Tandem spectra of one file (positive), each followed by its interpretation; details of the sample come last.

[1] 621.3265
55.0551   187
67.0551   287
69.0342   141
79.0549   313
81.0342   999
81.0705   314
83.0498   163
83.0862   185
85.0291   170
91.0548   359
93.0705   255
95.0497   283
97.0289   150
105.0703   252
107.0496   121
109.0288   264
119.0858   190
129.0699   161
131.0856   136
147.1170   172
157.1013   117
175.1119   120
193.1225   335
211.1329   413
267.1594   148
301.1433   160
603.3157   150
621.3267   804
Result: Tentative composition C33H49O11+. Energy setting: 27.5.
Annotated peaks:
  m/z 621.3267 precursor
  m/z 301.1433 C18H21O4+
  m/z 267.1594 C15H23O4+
  m/z 211.1329 C12H19O3+
  m/z 193.1225 C12H17O2+
  m/z 175.1119 C12H15O+
  m/z 157.1013 C12H13+
  m/z 147.1170 C11H15+
  m/z 131.0856 C10H11+
  m/z 129.0699 C10H9+
  m/z 119.0858 C9H11+
  m/z 109.0288 C6H5O2+
  m/z 107.0496 C7H7O+
  m/z 105.0703 C8H9+
  m/z 97.0289 C5H5O2+
  m/z 95.0497 C6H7O+
  m/z 93.0705 C7H9+
  m/z 91.0548 C7H7+
  m/z 85.0291 C4H5O2+
  m/z 83.0862 C6H11+
  m/z 83.0498 C5H7O+
  m/z 81.0705 C6H9+
  m/z 81.0342 C5H5O+
  m/z 79.0549 C6H7+
  m/z 69.0342 C4H5O+
  m/z 67.0551 C5H7+
  m/z 55.0551 C4H7+

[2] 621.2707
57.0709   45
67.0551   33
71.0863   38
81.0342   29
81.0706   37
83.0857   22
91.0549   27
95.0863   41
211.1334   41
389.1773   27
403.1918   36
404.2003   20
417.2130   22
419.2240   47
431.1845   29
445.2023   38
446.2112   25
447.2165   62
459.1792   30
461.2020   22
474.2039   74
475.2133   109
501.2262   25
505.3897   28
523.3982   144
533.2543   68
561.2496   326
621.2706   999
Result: Neutral losses: C2H4O2 to 561.2496, C6H10O4 to 475.2133. Fragments with one fitting formula: 91.0549 C7H7+, 83.0857 C6H11+, 81.0706 C6H9+. Energy setting: 27.5.

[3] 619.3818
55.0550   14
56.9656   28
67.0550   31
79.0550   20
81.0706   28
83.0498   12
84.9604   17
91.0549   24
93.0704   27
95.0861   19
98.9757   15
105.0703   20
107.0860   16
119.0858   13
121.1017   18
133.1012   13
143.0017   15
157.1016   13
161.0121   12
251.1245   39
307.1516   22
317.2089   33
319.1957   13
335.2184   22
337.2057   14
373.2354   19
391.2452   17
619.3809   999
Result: Fragments with one fitting formula: 157.1016 C12H13+, 133.1012 C10H13+, 121.1017 C9H13+, 119.0858 C9H11+, 107.0860 C8H11+, 105.0703 C8H9+, 95.0861 C7H11+, 93.0704 C7H9+, 91.0549 C7H7+, 83.0498 C5H7O+. Commonly read as 91.0549 (benzyl or tropylium), though other structures fit. Energy setting: 27.5.

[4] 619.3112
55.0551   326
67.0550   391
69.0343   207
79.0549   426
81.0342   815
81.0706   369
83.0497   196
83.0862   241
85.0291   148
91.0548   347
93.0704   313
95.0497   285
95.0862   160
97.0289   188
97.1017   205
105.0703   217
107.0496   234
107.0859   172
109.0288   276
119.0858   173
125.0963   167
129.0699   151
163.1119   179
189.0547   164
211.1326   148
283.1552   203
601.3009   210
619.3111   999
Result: Tentative composition C33H47O11+. Energy setting: 27.5.
Annotated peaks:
  m/z 619.3111 precursor
  m/z 601.3009 C33H45O10+
  m/z 283.1552 C15H23O5+
  m/z 211.1326 C12H19O3+
  m/z 189.0547 C11H9O3+
  m/z 163.1119 C11H15O+
  m/z 129.0699 C10H9+
  m/z 125.0963 C8H13O+
  m/z 119.0858 C9H11+
  m/z 109.0288 C6H5O2+
  m/z 107.0859 C8H11+
  m/z 107.0496 C7H7O+
  m/z 105.0703 C8H9+
  m/z 97.1017 C7H13+
  m/z 97.0289 C5H5O2+
  m/z 95.0862 C7H11+
  m/z 95.0497 C6H7O+
  m/z 93.0704 C7H9+
  m/z 91.0548 C7H7+
  m/z 85.0291 C4H5O2+
  m/z 83.0862 C6H11+
  m/z 83.0497 C5H7O+
  m/z 81.0706 C6H9+
  m/z 81.0342 C5H5O+
  m/z 79.0549 C6H7+
  m/z 69.0343 C4H5O+
  m/z 67.0550 C5H7+
  m/z 55.0551 C4H7+

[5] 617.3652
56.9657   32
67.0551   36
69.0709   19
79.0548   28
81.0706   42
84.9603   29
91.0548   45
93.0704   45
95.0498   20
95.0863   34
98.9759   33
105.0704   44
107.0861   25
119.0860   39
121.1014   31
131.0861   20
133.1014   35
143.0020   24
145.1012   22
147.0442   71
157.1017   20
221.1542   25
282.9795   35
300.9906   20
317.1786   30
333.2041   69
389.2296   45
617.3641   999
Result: Likely formula C33H54O9 ([M+Na]+, ion C33H54NaO9+). Energy setting: 27.5.
Annotated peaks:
  m/z 617.3641 precursor
  m/z 389.2296 C21H34NaO5+
  m/z 333.2041 C18H30NaO4+
  m/z 221.1542 C14H21O2+
  m/z 157.1017 C12H13+
  m/z 147.0442 C9H7O2+
  m/z 145.1012 C11H13+
  m/z 133.1014 C10H13+
  m/z 131.0861 C10H11+
  m/z 121.1014 C9H13+
  m/z 119.0860 C9H11+
  m/z 107.0861 C8H11+
  m/z 105.0704 C8H9+
  m/z 95.0863 C7H11+
  m/z 95.0498 C6H7O+
  m/z 93.0704 C7H9+
  m/z 91.0548 C7H7+
  m/z 81.0706 C6H9+
  m/z 79.0548 C6H7+
  m/z 69.0709 C5H9+
  m/z 67.0551 C5H7+

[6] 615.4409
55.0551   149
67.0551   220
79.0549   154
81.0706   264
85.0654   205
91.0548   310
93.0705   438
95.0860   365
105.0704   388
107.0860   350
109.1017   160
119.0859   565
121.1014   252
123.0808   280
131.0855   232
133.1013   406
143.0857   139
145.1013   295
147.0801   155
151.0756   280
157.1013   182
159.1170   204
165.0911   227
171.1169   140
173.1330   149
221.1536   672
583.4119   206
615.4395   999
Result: Tentative composition C41H59O4+. Energy setting: 27.5.
Annotated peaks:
  m/z 615.4395 precursor
  m/z 221.1536 C14H21O2+
  m/z 173.1330 C13H17+
  m/z 171.1169 C13H15+
  m/z 165.0911 C10H13O2+
  m/z 159.1170 C12H15+
  m/z 157.1013 C12H13+
  m/z 151.0756 C9H11O2+
  m/z 147.0801 C10H11O+
  m/z 145.1013 C11H13+
  m/z 143.0857 C11H11+
  m/z 133.1013 C10H13+
  m/z 131.0855 C10H11+
  m/z 123.0808 C8H11O+
  m/z 121.1014 C9H13+
  m/z 119.0859 C9H11+
  m/z 109.1017 C8H13+
  m/z 107.0860 C8H11+
  m/z 105.0704 C8H9+
  m/z 95.0860 C7H11+
  m/z 93.0705 C7H9+
  m/z 91.0548 C7H7+
  m/z 85.0654 C5H9O+
  m/z 81.0706 C6H9+
  m/z 79.0549 C6H7+
  m/z 67.0551 C5H7+
  m/z 55.0551 C4H7+

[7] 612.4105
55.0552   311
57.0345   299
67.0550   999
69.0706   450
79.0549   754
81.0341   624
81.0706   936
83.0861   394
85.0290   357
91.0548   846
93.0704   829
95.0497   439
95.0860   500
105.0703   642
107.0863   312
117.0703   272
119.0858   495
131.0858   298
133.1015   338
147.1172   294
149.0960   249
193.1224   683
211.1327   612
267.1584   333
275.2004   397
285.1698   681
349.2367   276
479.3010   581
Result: Tentative composition C33H58NO9+. Energy setting: 27.5.
Annotated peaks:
  m/z 479.3010 C27H43O7+
  m/z 285.1698 C15H25O5+
  m/z 275.2004 C18H27O2+
  m/z 211.1327 C12H19O3+
  m/z 193.1224 C12H17O2+
  m/z 149.0960 C10H13O+
  m/z 147.1172 C11H15+
  m/z 133.1015 C10H13+
  m/z 131.0858 C10H11+
  m/z 119.0858 C9H11+
  m/z 117.0703 C9H9+
  m/z 107.0863 C8H11+
  m/z 105.0703 C8H9+
  m/z 95.0860 C7H11+
  m/z 95.0497 C6H7O+
  m/z 93.0704 C7H9+
  m/z 91.0548 C7H7+
  m/z 85.0290 C4H5O2+
  m/z 83.0861 C6H11+
  m/z 81.0706 C6H9+
  m/z 81.0341 C5H5O+
  m/z 79.0549 C6H7+
  m/z 69.0706 C5H9+
  m/z 67.0550 C5H7+
  m/z 57.0345 C3H5O+
  m/z 55.0552 C4H7+

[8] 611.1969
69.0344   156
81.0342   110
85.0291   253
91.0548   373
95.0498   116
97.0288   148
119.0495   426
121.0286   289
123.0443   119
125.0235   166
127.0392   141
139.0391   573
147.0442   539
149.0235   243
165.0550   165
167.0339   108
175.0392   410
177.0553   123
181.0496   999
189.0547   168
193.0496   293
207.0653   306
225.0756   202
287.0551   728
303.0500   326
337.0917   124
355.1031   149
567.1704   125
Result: Tentatively COC(=O)C1=COC(OC2OC(CO)C(O)C(O)C2O)C2C(CO)=CC(OC(=O)C=Cc3cc(OC)c(O)c(OC)c3)C12 or a related isomer (C28H34O15, [M+H]+). Energy setting: 27.5.
Annotated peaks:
  m/z 567.1704 C26H31O14+
  m/z 355.1031 C16H19O9+
  m/z 337.0917 C16H17O8+
  m/z 303.0500 C15H11O7+
  m/z 287.0551 C15H11O6+
  m/z 225.0756 C11H13O5+
  m/z 207.0653 C11H11O4+
  m/z 193.0496 C10H9O4+
  m/z 189.0547 C11H9O3+
  m/z 181.0496 C9H9O4+
  m/z 177.0553 C10H9O3+
  m/z 175.0392 C10H7O3+
  m/z 167.0339 C8H7O4+
  m/z 165.0550 C9H9O3+
  m/z 149.0235 C8H5O3+
  m/z 147.0442 C9H7O2+
  m/z 139.0391 C7H7O3+
  m/z 127.0392 C6H7O3+
  m/z 125.0235 C6H5O3+
  m/z 123.0443 C7H7O2+
  m/z 121.0286 C7H5O2+
  m/z 119.0495 C8H7O+
  m/z 97.0288 C5H5O2+
  m/z 95.0498 C6H7O+
  m/z 91.0548 C7H7+
  m/z 85.0291 C4H5O2+
  m/z 81.0342 C5H5O+
  m/z 69.0344 C4H5O+
Candidates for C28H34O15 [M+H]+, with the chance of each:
  COC(=O)C1=COC(OC2OC(CO)C(O)C(O)C2O)C2C(CO)=CC(OC(=O)C=Cc3cc(OC)c(O)c(OC)c3)C12 (28%)
  none of these (72%)

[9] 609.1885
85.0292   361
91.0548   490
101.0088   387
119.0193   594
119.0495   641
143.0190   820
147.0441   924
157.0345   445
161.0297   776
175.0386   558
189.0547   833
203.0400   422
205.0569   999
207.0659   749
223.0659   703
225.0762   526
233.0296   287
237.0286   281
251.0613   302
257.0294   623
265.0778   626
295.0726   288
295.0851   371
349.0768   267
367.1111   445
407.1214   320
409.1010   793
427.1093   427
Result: Fragments with one fitting formula: 91.0548 C7H7+. Commonly read as 91.0548 (benzyl or tropylium), though other structures fit. Energy setting: 27.5.

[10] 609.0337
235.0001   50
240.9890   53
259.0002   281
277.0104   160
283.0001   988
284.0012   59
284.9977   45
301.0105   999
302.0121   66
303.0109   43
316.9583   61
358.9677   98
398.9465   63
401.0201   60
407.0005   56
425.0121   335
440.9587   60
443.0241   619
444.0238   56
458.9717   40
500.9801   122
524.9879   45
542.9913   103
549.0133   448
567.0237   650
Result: Neutral losses: C2H2O to 567.0237, C2H4O2 to 549.0133. Energy setting: 27.5.

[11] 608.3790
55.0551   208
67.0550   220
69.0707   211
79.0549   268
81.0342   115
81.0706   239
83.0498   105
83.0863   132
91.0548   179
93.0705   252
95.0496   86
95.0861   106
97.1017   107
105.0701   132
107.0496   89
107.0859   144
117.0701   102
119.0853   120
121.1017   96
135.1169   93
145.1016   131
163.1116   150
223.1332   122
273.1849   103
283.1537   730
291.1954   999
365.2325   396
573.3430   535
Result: Likely formula C33H50O9 ([M+NH4]+, ion C33H54NO9+). Energy setting: 27.5.
Annotated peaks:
  m/z 573.3430 C33H49O8+
  m/z 365.2325 C21H33O5+
  m/z 291.1954 C18H27O3+
  m/z 283.1537 C15H23O5+
  m/z 273.1849 C18H25O2+
  m/z 223.1332 C13H19O3+
  m/z 163.1116 C11H15O+
  m/z 145.1016 C11H13+
  m/z 135.1169 C10H15+
  m/z 121.1017 C9H13+
  m/z 119.0853 C9H11+
  m/z 117.0701 C9H9+
  m/z 107.0859 C8H11+
  m/z 107.0496 C7H7O+
  m/z 105.0701 C8H9+
  m/z 97.1017 C7H13+
  m/z 95.0861 C7H11+
  m/z 95.0496 C6H7O+
  m/z 93.0705 C7H9+
  m/z 91.0548 C7H7+
  m/z 83.0863 C6H11+
  m/z 83.0498 C5H7O+
  m/z 81.0706 C6H9+
  m/z 81.0342 C5H5O+
  m/z 79.0549 C6H7+
  m/z 69.0707 C5H9+
  m/z 67.0550 C5H7+
  m/z 55.0551 C4H7+

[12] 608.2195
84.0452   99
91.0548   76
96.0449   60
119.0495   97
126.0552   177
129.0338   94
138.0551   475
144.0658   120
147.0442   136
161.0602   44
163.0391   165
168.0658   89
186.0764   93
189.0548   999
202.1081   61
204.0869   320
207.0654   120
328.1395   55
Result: Tentative composition C25H38NO16+. Energy setting: 27.5.
Annotated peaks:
  m/z 328.1395 C15H22NO7+
  m/z 207.0654 C11H11O4+
  m/z 204.0869 C8H14NO5+
  m/z 202.1081 C9H16NO4+
  m/z 189.0548 C11H9O3+
  m/z 186.0764 C8H12NO4+
  m/z 168.0658 C8H10NO3+
  m/z 163.0391 C9H7O3+
  m/z 161.0602 C10H9O2+
  m/z 147.0442 C9H7O2+
  m/z 144.0658 C6H10NO3+
  m/z 138.0551 C7H8NO2+
  m/z 129.0338 C9H5O+
  m/z 126.0552 C6H8NO2+
  m/z 119.0495 C8H7O+
  m/z 96.0449 C5H6NO+
  m/z 91.0548 C7H7+
  m/z 84.0452 C4H6NO+

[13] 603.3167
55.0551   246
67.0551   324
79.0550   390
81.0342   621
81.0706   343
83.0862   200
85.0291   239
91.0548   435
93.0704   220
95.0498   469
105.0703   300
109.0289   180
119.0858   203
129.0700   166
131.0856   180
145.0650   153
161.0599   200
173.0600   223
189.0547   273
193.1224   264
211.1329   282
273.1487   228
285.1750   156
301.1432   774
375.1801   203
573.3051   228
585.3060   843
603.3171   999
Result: Tentative composition C33H47O10+. Energy setting: 27.5.
Annotated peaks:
  m/z 603.3171 precursor
  m/z 585.3060 C33H45O9+
  m/z 375.1801 C21H27O6+
  m/z 301.1432 C18H21O4+
  m/z 273.1487 C17H21O3+
  m/z 211.1329 C12H19O3+
  m/z 193.1224 C12H17O2+
  m/z 189.0547 C11H9O3+
  m/z 173.0600 C11H9O2+
  m/z 161.0599 C10H9O2+
  m/z 145.0650 C10H9O+
  m/z 131.0856 C10H11+
  m/z 129.0700 C10H9+
  m/z 119.0858 C9H11+
  m/z 109.0289 C6H5O2+
  m/z 105.0703 C8H9+
  m/z 95.0498 C6H7O+
  m/z 93.0704 C7H9+
  m/z 91.0548 C7H7+
  m/z 85.0291 C4H5O2+
  m/z 83.0862 C6H11+
  m/z 81.0706 C6H9+
  m/z 81.0342 C5H5O+
  m/z 79.0550 C6H7+
  m/z 67.0551 C5H7+
  m/z 55.0551 C4H7+

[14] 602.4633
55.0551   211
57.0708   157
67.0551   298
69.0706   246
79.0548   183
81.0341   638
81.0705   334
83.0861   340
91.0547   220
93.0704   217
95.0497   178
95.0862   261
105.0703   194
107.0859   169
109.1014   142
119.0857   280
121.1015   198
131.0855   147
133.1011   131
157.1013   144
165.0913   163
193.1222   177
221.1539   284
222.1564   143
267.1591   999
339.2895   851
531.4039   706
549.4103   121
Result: Likely formula C33H60O8 ([M+NH4]+, ion C33H64NO8+). Energy setting: 27.5.
Annotated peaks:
  m/z 339.2895 C21H39O3+
  m/z 267.1591 C15H23O4+
  m/z 221.1539 C14H21O2+
  m/z 193.1222 C12H17O2+
  m/z 165.0913 C10H13O2+
  m/z 157.1013 C12H13+
  m/z 133.1011 C10H13+
  m/z 131.0855 C10H11+
  m/z 121.1015 C9H13+
  m/z 119.0857 C9H11+
  m/z 109.1014 C8H13+
  m/z 107.0859 C8H11+
  m/z 105.0703 C8H9+
  m/z 95.0862 C7H11+
  m/z 95.0497 C6H7O+
  m/z 93.0704 C7H9+
  m/z 91.0547 C7H7+
  m/z 83.0861 C6H11+
  m/z 81.0705 C6H9+
  m/z 81.0341 C5H5O+
  m/z 79.0548 C6H7+
  m/z 69.0706 C5H9+
  m/z 67.0551 C5H7+
  m/z 57.0708 C4H9+
  m/z 55.0551 C4H7+

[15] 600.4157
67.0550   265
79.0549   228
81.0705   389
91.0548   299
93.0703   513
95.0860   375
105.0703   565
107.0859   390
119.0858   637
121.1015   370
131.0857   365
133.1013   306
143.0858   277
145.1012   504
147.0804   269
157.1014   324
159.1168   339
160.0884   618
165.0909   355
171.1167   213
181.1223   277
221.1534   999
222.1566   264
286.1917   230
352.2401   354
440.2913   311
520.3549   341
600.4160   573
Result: Fragments with one fitting formula: 171.1167 C13H15+, 159.1168 C12H15+, 157.1014 C12H13+, 147.0804 C10H11O+, 145.1012 C11H13+, 143.0858 C11H11+, 133.1013 C10H13+, 131.0857 C10H11+, 121.1015 C9H13+, 119.0858 C9H11+, 107.0859 C8H11+, 105.0703 C8H9+, 95.0860 C7H11+, 93.0703 C7H9+, 91.0548 C7H7+, 81.0705 C6H9+, 79.0549 C6H7+. Commonly read as 91.0548 (benzyl or tropylium), though other structures fit. Energy setting: 27.5.

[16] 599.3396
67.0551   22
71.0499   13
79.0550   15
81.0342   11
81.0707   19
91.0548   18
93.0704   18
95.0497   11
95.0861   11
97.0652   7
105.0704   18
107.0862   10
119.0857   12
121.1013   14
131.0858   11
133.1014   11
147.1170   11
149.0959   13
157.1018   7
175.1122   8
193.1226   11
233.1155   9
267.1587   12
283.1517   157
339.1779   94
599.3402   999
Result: Tentative composition C29H52NaO11+. Energy setting: 27.5.
Annotated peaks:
  m/z 599.3402 precursor
  m/z 339.1779 C16H28NaO6+
  m/z 283.1517 C13H24NaO5+
  m/z 233.1155 C12H18NaO3+
  m/z 193.1226 C12H17O2+
  m/z 175.1122 C12H15O+
  m/z 157.1018 C12H13+
  m/z 149.0959 C10H13O+
  m/z 147.1170 C11H15+
  m/z 133.1014 C10H13+
  m/z 131.0858 C10H11+
  m/z 121.1013 C9H13+
  m/z 119.0857 C9H11+
  m/z 107.0862 C8H11+
  m/z 105.0704 C8H9+
  m/z 97.0652 C6H9O+
  m/z 95.0861 C7H11+
  m/z 95.0497 C6H7O+
  m/z 93.0704 C7H9+
  m/z 91.0548 C7H7+
  m/z 81.0707 C6H9+
  m/z 81.0342 C5H5O+
  m/z 79.0550 C6H7+
  m/z 71.0499 C4H7O+
  m/z 67.0551 C5H7+

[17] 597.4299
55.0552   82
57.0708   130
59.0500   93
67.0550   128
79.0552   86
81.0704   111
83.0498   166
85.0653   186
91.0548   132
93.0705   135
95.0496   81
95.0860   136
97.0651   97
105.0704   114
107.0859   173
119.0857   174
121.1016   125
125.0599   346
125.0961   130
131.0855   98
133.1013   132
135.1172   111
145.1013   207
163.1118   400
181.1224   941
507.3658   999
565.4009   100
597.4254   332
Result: Fragments with one fitting formula: 163.1118 C11H15O+, 145.1013 C11H13+, 135.1172 C10H15+, 133.1013 C10H13+, 131.0855 C10H11+, 125.0961 C8H13O+, 125.0599 C7H9O2+, 121.1016 C9H13+, 119.0857 C9H11+, 107.0859 C8H11+, 105.0704 C8H9+, 97.0651 C6H9O+, 95.0860 C7H11+, 95.0496 C6H7O+, 93.0705 C7H9+, 91.0548 C7H7+, 85.0653 C5H9O+, 81.0704 C6H9+. Energy setting: 27.5.

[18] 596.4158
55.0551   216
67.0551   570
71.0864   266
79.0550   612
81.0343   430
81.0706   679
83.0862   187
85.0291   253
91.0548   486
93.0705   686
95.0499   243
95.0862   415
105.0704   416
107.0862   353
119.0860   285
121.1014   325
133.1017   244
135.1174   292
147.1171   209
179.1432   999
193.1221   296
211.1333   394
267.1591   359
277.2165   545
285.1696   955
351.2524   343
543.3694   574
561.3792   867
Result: Tentative composition C33H58NO8+. Energy setting: 27.5.
Annotated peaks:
  m/z 561.3792 C33H53O7+
  m/z 543.3694 C33H51O6+
  m/z 285.1696 C15H25O5+
  m/z 277.2165 C18H29O2+
  m/z 267.1591 C15H23O4+
  m/z 211.1333 C12H19O3+
  m/z 193.1221 C12H17O2+
  m/z 179.1432 C12H19O+
  m/z 147.1171 C11H15+
  m/z 135.1174 C10H15+
  m/z 133.1017 C10H13+
  m/z 121.1014 C9H13+
  m/z 119.0860 C9H11+
  m/z 107.0862 C8H11+
  m/z 105.0704 C8H9+
  m/z 95.0862 C7H11+
  m/z 95.0499 C6H7O+
  m/z 93.0705 C7H9+
  m/z 91.0548 C7H7+
  m/z 85.0291 C4H5O2+
  m/z 83.0862 C6H11+
  m/z 81.0706 C6H9+
  m/z 81.0343 C5H5O+
  m/z 79.0550 C6H7+
  m/z 71.0864 C5H11+
  m/z 67.0551 C5H7+
  m/z 55.0551 C4H7+

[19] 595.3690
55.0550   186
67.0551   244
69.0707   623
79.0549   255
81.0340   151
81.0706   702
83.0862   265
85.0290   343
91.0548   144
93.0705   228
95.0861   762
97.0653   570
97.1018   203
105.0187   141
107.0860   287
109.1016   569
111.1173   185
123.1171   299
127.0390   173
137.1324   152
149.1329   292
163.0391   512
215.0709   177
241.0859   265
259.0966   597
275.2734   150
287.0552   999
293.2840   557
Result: Likely formula C29H54O12 ([M+H]+, ion C29H55O12+). Energy setting: 27.5.
Annotated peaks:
  m/z 293.2840 C20H37O+
  m/z 275.2734 C20H35+
  m/z 259.0966 C15H15O4+
  m/z 241.0859 C15H13O3+
  m/z 215.0709 C13H11O3+
  m/z 163.0391 C9H7O3+
  m/z 149.1329 C11H17+
  m/z 137.1324 C10H17+
  m/z 127.0390 C6H7O3+
  m/z 123.1171 C9H15+
  m/z 111.1173 C8H15+
  m/z 109.1016 C8H13+
  m/z 107.0860 C8H11+
  m/z 105.0187 C3H5O4+
  m/z 97.1018 C7H13+
  m/z 97.0653 C6H9O+
  m/z 95.0861 C7H11+
  m/z 93.0705 C7H9+
  m/z 91.0548 C7H7+
  m/z 85.0290 C4H5O2+
  m/z 83.0862 C6H11+
  m/z 81.0706 C6H9+
  m/z 81.0340 C5H5O+
  m/z 79.0549 C6H7+
  m/z 69.0707 C5H9+
  m/z 67.0551 C5H7+
  m/z 55.0550 C4H7+

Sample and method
Study organism: Gardenia jasminoides
Instrument: Q Exactive
Dataset: Reference metabolome of Gardenia jasminoides, several tissues, redundant spectra removed
